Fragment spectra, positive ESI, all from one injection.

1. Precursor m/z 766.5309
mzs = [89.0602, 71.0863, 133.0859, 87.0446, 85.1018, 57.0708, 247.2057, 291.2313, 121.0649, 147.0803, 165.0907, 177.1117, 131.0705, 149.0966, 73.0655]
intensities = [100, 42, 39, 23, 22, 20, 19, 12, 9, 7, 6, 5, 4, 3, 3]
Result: Tentatively CCCCCCCCCc1ccc(OCCOCCOCCOCCOCCOCCOCCOCCOCCOCCOCCOCCO)cc1 or a related isomer (C39H72O13, [M+NH4]+). Likely class: Phenol ethers. Confidence 0.53. Eluted at 27.5 min.
Peaks: 291.2313: C19H31O2+ | 247.2057: C17H27O+ | 177.1117: C8H17O4+ | 165.0907: C10H13O2+ | 147.0803: C10H11O+ | 133.0859: C6H13O3+ | 131.0705: C6H11O3+ | 121.0649: C8H9O+ | 89.0602: C4H9O2+ | 87.0446: C4H7O2+ | 85.1018: C6H13+ | 71.0863: C5H11+ | 57.0708: C4H9+
Chance of each structure for C39H72O13 [M+NH4]+: CCCCCCCCCc1ccc(OCCOCCOCCOCCOCCOCCOCCOCCOCCOCCOCCOCCO)cc1 (0.34) | CCCCCCC(C)(C)c1ccc(OCCOCCOCCOCCOCCOCCOCCOCCOCCOCCOCCOCCO)cc1 (0.10) | CCC(C)CCC(CC)c1ccc(OCCOCCOCCOCCOCCOCCOCCOCCOCCOCCOCCOCCO)cc1 (0.06) | CCCCC(CCCC)c1ccc(OCCOCCOCCOCCOCCOCCOCCOCCOCCOCCOCCOCCO)cc1 (0.03) | other (0.47)

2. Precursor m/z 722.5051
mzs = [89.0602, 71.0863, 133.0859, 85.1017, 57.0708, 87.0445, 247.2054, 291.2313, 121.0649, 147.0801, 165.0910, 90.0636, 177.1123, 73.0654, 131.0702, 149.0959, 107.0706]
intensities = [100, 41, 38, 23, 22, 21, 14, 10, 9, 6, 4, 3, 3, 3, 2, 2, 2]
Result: Tentatively CCCCCCCCCc1ccc(OCCOCCOCCOCCOCCOCCOCCOCCOCCOCCOCCO)cc1 or a related isomer (C37H68O12, [M+NH4]+). Likely class: Phenol ethers. Confidence 0.53. Eluted at 27.5 min.
Peaks: 291.2313: C19H31O2+ | 247.2054: C17H27O+ | 147.0801: C10H11O+ | 133.0859: C6H13O3+ | 121.0649: C8H9O+ | 89.0602: C4H9O2+ | 87.0445: C4H7O2+ | 85.1017: C6H13+ | 71.0863: C5H11+ | 57.0708: C4H9+
Chance of each structure for C37H68O12 [M+NH4]+: CCCCCCCCCc1ccc(OCCOCCOCCOCCOCCOCCOCCOCCOCCOCCOCCO)cc1 (0.37) | CCCCCCC(C)(C)c1ccc(OCCOCCOCCOCCOCCOCCOCCOCCOCCOCCOCCO)cc1 (0.11) | CCC(C)CCC(CC)c1ccc(OCCOCCOCCOCCOCCOCCOCCOCCOCCOCCOCCO)cc1 (0.06) | other (0.46)

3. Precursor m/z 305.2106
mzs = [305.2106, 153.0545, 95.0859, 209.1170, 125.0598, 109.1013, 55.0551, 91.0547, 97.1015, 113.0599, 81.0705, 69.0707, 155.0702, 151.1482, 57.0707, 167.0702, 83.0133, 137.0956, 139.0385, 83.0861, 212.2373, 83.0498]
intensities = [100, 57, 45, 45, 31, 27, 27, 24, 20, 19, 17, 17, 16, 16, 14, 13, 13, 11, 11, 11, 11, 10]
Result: C19H29O3+; most likely C19H28O3 as [M+H]+. No structure assigned. Confidence 0.85. Eluted at 27.5 min.
Peaks: 305.2106: C19H29O3+ (precursor) | 209.1170: C12H17O3+ (loss of C7H12) | 167.0702: C9H11O3+ | 155.0702: C8H11O3+ | 153.0545: C8H9O3+ | 151.1482: C11H19+ | 139.0385: C7H7O3+ | 137.0956: C9H13O+ | 125.0598: C7H9O2+ | 113.0599: C6H9O2+ | 109.1013: C8H13+ | 97.1015: C7H13+ | 95.0859: C7H11+ | 91.0547: C7H7+ | 83.0861: C6H11+ | 83.0498: C5H7O+ | 83.0133: C4H3O2+ | 81.0705: C6H9+ | 69.0707: C5H9+ | 57.0707: C4H9+ | 55.0551: C4H7+

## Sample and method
Study organism: Water
Method: in-house method, reversed-phase LC-HRMS
Material: river water passive sampler extract
Repository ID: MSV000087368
